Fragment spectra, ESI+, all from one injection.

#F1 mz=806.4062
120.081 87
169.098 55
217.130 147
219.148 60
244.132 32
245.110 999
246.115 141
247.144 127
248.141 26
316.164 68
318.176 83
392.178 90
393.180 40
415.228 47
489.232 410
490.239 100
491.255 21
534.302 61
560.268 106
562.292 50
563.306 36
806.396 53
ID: Tentatively CC(NC(=O)C(NC(=O)C(N)Cc1ccccc1)C(C)C)C(=O)N1CCCC1C(=O)NC(Cc1ccccc1)C(=O)N1CCCC1C(=O)NC(CCC(=O)O)C(=O)O or a related isomer (C41H55N7O10, [M+H]+). Elutes at 3.9 min.
Peak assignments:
  m/z 120.081 C8H10N+
  m/z 219.148 C13H19N2O+
  m/z 806.396 C41H56N7O10+ precursor
Possible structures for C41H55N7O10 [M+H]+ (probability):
  CC(NC(=O)C(NC(=O)C(N)Cc1ccccc1)C(C)C)C(=O)N1CCCC1C(=O)NC(Cc1ccccc1)C(=O)N1CCCC1C(=O)NC(CCC(=O)O)C(=O)O, p=0.59
  other, p=0.41

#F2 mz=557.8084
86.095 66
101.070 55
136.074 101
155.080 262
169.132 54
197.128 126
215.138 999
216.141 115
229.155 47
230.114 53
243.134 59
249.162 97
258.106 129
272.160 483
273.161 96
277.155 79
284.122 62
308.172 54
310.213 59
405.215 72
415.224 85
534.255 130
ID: Fragments with one fitting formula: 101.070 C4H9N2O+, 86.095 C5H12N+. Elutes at 3.9 min.

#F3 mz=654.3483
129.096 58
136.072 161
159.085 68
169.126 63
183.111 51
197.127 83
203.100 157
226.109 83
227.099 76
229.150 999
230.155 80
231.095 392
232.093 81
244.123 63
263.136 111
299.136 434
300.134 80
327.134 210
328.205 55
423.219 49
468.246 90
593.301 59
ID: Ion C34H48N5O8+, likely [M+H]+ of C34H47N5O8; structure open. Class: Carboxylic acids and derivatives. This scan alone may not settle the call. Elutes at 3.9 min.
Peak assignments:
  m/z 159.085 C5H11N4O2+
  m/z 183.111 C9H15N2O2+
  m/z 197.127 C10H17N2O2+
  m/z 203.100 C8H15N2O4+
  m/z 231.095 C9H15N2O5+
  m/z 244.123 C5H18N5O6+
  m/z 263.136 C14H19N2O3+
  m/z 299.136 C17H19N2O3+
  m/z 327.134 C23H19O2+
  m/z 423.219 C20H31N4O6+
Possible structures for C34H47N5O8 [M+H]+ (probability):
  CC(C)CC(NC(=O)C1CCCN1C(=O)C(NC(=O)C(Cc1ccc(O)cc1)NC(=O)C(N)Cc1ccc(O)cc1)C(C)C)C(=O)O, p=0.30
  CCC(C)C(NC(=O)C1CCCN1C(=O)C(NC(=O)C(Cc1ccc(O)cc1)NC(=O)C(N)Cc1ccc(O)cc1)C(C)C)C(=O)O (in silico), p=0.09
  other, p=0.61

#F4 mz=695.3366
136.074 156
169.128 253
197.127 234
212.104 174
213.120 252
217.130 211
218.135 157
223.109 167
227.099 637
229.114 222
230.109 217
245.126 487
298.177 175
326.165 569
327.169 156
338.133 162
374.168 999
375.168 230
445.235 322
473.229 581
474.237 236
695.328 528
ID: Ion C35H47N6O9+, likely [M+H]+ of C35H46N6O9; structure open. This scan alone may not settle the call. Elutes at 4.0 min.
Peak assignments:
  m/z 136.074 C8H10NO+
  m/z 197.127 C10H17N2O2+
  m/z 212.104 C14H14NO+
  m/z 223.109 C16H15O+
  m/z 245.126 C14H17N2O2+
  m/z 298.177 C19H24NO2+
  m/z 695.328 C35H47N6O9+ precursor
Possible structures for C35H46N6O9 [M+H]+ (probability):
  CC(C)C(NC(=O)C(CCC(=O)O)NC(=O)C1CCCN1C(=O)C(N)Cc1ccccc1)C(=O)NC(Cc1ccccc1)C(=O)NCC(=O)O (in silico), p=0.18
  other, p=0.82

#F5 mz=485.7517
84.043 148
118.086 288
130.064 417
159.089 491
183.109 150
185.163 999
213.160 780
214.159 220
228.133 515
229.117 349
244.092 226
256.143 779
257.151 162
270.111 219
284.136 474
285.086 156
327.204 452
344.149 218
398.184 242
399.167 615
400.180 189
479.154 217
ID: Fragments with one fitting formula: 130.064 C9H8N+, 118.086 C5H12NO2+. Elutes at 4.0 min.

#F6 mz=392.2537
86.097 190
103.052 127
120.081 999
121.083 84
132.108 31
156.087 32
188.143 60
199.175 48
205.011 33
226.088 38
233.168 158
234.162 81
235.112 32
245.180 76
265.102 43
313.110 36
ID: Tentatively Phe-Leu-Ile, CCC(C)C(NC(=O)C(CC(C)C)NC(=O)C(N)Cc1ccccc1)C(=O)O or a related isomer (C21H33N3O4, [M+H]+). Class: Polypeptides. Elutes at 4.1 min.
Peak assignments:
  m/z 86.097 C5H12N+
  m/z 103.052 C8H7+
  m/z 120.081 C8H10N+
  m/z 188.143 C13H18N+

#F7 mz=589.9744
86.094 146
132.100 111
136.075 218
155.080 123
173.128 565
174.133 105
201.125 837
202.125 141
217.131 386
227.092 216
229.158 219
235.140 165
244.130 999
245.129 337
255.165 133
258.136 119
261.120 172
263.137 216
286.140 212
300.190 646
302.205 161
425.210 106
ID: Fragments with one fitting formula: 86.094 C5H12N+. Elutes at 4.1 min.

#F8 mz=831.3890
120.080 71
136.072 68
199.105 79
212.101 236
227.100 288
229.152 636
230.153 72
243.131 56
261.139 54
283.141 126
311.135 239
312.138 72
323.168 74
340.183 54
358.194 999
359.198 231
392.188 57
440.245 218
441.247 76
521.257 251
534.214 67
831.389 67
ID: Best ion formula, uncertain: C43H55N6O11+. Elutes at 4.2 min.
Peak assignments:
  m/z 120.080 C8H10N+
  m/z 199.105 C9H15N2O3+
  m/z 212.101 C9H14N3O3+
  m/z 227.100 C10H15N2O4+
  m/z 229.152 C11H21N2O3+
  m/z 283.141 C17H19N2O2+
  m/z 340.183 C16H26N3O5+
  m/z 358.194 C16H28N3O6+
  m/z 831.389 C43H55N6O11+ precursor

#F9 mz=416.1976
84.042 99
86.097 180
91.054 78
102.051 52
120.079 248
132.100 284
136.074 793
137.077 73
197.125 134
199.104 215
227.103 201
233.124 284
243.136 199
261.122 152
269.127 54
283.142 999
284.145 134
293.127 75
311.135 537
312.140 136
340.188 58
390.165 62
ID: Fragments with one fitting formula: 91.054 C7H7+, 86.097 C5H12N+. Elutes at 4.2 min.

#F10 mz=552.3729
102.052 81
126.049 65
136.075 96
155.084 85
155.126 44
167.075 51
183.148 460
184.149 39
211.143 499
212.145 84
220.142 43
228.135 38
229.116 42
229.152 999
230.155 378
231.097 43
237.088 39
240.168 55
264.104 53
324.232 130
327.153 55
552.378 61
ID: Ion C28H50N5O6+, likely [M+H]+ of C28H49N5O6; structure open. Elutes at 4.2 min.
Peak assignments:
  m/z 136.075 C8H10NO+
  m/z 155.084 C12H11+
  m/z 183.148 C10H19N2O+
  m/z 211.143 C11H19N2O2+
  m/z 220.142 C12H18N3O+
  m/z 229.116 C10H17N2O4+
  m/z 229.152 C11H21N2O3+
  m/z 240.168 C12H22N3O2+
  m/z 327.153 C15H23N2O6+
Possible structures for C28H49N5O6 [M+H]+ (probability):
  CC(C)CC(N)C(=O)N1CCCC1C(=O)NC(CC(C)C)C(=O)N1CCCC1C(=O)NC(CC(C)C)C(=O)O, p=0.11
  CCC(C)C(N)C(=O)N1CCCC1C(=O)NC(C(=O)N1CCCC1C(=O)NC(C(=O)O)C(C)CC)C(C)CC (in silico), p=0.04
  other, p=0.85

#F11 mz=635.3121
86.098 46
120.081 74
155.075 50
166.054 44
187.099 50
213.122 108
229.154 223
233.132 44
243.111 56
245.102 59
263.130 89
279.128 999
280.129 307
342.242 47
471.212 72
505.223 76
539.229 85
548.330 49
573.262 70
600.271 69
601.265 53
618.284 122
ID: Losses from the precursor: NH3 to 618.284. Fragments with one fitting formula: 120.081 C8H10N+. Tentative formulas, best first: C27H47N4O13+, score 0.14. Elutes at 4.2 min.

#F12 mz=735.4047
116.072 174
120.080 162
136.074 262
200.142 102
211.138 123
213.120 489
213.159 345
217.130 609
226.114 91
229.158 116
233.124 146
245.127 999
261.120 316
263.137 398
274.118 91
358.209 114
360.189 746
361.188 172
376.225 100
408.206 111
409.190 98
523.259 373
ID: Tentatively CC(C)CC(N)C(=O)NC(C(=O)NC(Cc1ccc(O)cc1)C(=O)N1CCCC1C(=O)NC(Cc1ccccc1)C(=O)N1CCCC1C(=O)O)C(C)C or a related isomer (C39H54N6O8, [M+H]+). Class: Polypeptides. Elutes at 4.2 min.
Peak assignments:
  m/z 120.080 C8H10N+
  m/z 136.074 C8H10NO+
  m/z 200.142 C14H18N+
  m/z 211.138 C6H19N4O4+
  m/z 213.159 C11H21N2O2+
  m/z 229.158 C16H21O+
  m/z 245.127 C14H17N2O2+
  m/z 263.137 C14H19N2O3+
  m/z 358.209 C20H28N3O3+
  m/z 360.189 C19H26N3O4+
  m/z 361.188 C23H25N2O2+
  m/z 376.225 C25H30NO2+
Possible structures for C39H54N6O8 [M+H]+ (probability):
  CC(C)CC(N)C(=O)NC(C(=O)NC(Cc1ccc(O)cc1)C(=O)N1CCCC1C(=O)NC(Cc1ccccc1)C(=O)N1CCCC1C(=O)O)C(C)C, p=0.38
  CCC(C)C(NC(=O)C(N)C(C)C)C(=O)NC(Cc1ccc(O)cc1)C(=O)N1CCCC1C(=O)NC(Cc1ccccc1)C(=O)N1CCCC1C(=O)O (in silico), p=0.03
  other, p=0.59

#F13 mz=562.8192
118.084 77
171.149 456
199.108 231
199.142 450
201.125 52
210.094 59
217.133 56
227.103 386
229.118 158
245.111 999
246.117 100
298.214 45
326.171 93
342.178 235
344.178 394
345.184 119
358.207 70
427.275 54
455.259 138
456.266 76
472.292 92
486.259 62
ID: Fragments with one fitting formula: 171.149 C9H19N2O+, 118.084 C5H12NO2+. Elutes at 4.2 min.

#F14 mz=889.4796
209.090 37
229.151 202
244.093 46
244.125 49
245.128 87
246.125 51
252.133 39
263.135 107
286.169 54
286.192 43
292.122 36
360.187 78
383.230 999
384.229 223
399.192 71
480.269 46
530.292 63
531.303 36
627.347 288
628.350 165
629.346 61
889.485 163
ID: Tentatively CCC(C)C(NC(=O)C1CCCN1C(=O)CNC(=O)C1CCCN1C(=O)C(Cc1ccccc1)NC(=O)C1CCCN1C(=O)C(Cc1ccc(O)cc1)NC(=O)C(N)C(C)C)C(=O)O or a related isomer (C46H64N8O10, [M+H]+). Class: Carboxylic acids and derivatives. Elutes at 4.2 min.
Peak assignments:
  m/z 246.125 C18H16N+
  m/z 286.169 C8H24N5O6+
Possible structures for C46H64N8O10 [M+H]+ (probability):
  CCC(C)C(NC(=O)C1CCCN1C(=O)CNC(=O)C1CCCN1C(=O)C(Cc1ccccc1)NC(=O)C1CCCN1C(=O)C(Cc1ccc(O)cc1)NC(=O)C(N)C(C)C)C(=O)O, p=0.38
  other, p=0.62

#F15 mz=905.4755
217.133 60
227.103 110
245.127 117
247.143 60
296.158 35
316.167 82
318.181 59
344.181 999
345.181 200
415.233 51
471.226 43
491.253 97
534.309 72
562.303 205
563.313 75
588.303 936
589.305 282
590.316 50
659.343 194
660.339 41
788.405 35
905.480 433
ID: Tentatively CC(NC(=O)C(NC(=O)C(N)Cc1ccccc1)C(C)C)C(=O)N1CCCC1C(=O)NC(Cc1ccccc1)C(=O)N1CCCC1C(=O)NC(CCC(=O)O)C(=O)NC(C(=O)O)C(C)C or a related isomer (C46H64N8O11, [M+H]+). Class: Carboxylic acids and derivatives. Elutes at 4.3 min.
Peak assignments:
  m/z 217.133 C13H17N2O+
  m/z 245.127 C14H17N2O2+
  m/z 247.143 C14H19N2O2+
Possible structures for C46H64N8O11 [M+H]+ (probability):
  CC(NC(=O)C(NC(=O)C(N)Cc1ccccc1)C(C)C)C(=O)N1CCCC1C(=O)NC(Cc1ccccc1)C(=O)N1CCCC1C(=O)NC(CCC(=O)O)C(=O)NC(C(=O)O)C(C)C, p=0.64
  other, p=0.36

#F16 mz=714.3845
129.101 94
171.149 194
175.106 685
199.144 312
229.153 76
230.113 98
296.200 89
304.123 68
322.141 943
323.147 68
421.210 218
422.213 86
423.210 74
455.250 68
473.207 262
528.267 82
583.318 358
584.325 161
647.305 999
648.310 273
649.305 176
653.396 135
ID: Fragments with one fitting formula: 171.149 C9H19N2O+. Elutes at 4.3 min.

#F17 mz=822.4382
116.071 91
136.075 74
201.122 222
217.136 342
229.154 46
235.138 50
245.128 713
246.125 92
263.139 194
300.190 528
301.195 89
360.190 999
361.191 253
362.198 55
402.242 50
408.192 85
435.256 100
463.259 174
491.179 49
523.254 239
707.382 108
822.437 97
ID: Ion C42H60N7O10+, likely [M+H]+ of C42H59N7O10; structure open. Class: Carboxylic acids and derivatives. Elutes at 4.3 min.
Peak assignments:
  m/z 136.075 C8H10NO+
  m/z 201.122 C9H17N2O3+
  m/z 229.154 C11H21N2O3+
  m/z 235.138 C8H19N4O4+
  m/z 245.128 C14H17N2O2+
  m/z 246.125 C18H16N+
  m/z 491.179 C27H27N2O7+
  m/z 822.437 C42H60N7O10+ precursor
Possible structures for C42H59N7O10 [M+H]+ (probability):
  CC(C)CC(NC(=O)C(N)CO)C(=O)NC(C(=O)NC(Cc1ccc(O)cc1)C(=O)N1CCCC1C(=O)NC(Cc1ccccc1)C(=O)N1CCCC1C(=O)O)C(C)C (in silico), p=0.11
  CCC(C)C(NC(=O)C(N)CO)C(=O)NC(C(=O)NC(Cc1ccc(O)cc1)C(=O)N1CCCC1C(=O)NC(Cc1ccccc1)C(=O)N1CCCC1C(=O)O)C(C)C (in silico), p=0.04
  other, p=0.85

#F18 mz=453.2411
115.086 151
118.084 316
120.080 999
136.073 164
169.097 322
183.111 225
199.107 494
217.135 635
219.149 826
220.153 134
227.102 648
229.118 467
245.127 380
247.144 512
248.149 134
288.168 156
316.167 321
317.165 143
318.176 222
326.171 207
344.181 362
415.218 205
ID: Fragments with one fitting formula: 120.080 C8H10N+, 115.086 C5H11N2O+. Elutes at 4.3 min.

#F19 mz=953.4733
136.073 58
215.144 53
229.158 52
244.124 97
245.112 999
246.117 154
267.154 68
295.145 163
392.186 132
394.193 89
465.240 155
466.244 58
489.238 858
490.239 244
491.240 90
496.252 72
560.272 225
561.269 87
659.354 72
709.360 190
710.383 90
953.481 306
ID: Best ion formula, uncertain: C50H65N8O11+. Elutes at 4.3 min.
Peak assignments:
  m/z 229.158 C16H21O+
  m/z 244.124 C5H18N5O6+
Possible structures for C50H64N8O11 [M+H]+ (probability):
  CC(NC(=O)C(NC(=O)C(Cc1ccccc1)NC(=O)C(N)Cc1ccccc1)C(C)C)C(=O)N1CCCC1C(=O)NC(Cc1ccccc1)C(=O)N1CCCC1C(=O)NC(CCC(=O)O)C(=O)O (in silico), p=0.12
  other, p=0.88

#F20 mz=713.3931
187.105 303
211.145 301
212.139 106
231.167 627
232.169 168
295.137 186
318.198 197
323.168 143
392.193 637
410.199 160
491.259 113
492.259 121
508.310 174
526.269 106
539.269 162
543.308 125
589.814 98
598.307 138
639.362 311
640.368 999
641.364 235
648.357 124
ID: No confident match or formula. Elutes at 4.4 min.

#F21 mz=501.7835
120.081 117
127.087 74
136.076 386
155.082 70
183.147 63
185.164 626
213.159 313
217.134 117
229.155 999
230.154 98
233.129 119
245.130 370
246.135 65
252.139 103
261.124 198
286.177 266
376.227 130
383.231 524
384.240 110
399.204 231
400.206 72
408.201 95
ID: Fragments with one fitting formula: 136.076 C8H10NO+, 120.081 C8H10N+. Elutes at 4.4 min.

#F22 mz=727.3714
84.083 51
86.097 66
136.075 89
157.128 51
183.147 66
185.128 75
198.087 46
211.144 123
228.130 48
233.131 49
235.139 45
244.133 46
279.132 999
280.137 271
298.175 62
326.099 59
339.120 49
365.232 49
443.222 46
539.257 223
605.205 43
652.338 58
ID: No annotation. Elutes at 4.4 min.

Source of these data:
Sample origin: Mus musculus
MS platform: maXis
Preparation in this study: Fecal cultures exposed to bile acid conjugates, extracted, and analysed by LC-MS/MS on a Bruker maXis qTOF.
Method: LC-MS maXis
Material: fecal culture
Treatment: Phe-conjugated bile acid
Dose: 50 uM
Dataset: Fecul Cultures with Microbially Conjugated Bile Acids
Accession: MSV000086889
